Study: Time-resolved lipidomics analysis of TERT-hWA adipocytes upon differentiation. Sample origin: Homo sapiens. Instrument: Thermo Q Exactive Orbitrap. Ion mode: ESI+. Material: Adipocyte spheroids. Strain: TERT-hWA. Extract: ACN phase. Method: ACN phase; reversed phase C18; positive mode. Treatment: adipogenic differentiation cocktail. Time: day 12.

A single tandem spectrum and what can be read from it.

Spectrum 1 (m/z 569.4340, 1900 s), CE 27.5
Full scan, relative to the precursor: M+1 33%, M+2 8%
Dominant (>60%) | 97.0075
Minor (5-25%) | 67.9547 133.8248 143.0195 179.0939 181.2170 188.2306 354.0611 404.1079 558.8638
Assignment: Composition C35H62KO3+; not identified further. Another ion of the same compound would help confirm this. Some main peaks are unassigned, so the spectrum may be mixed.
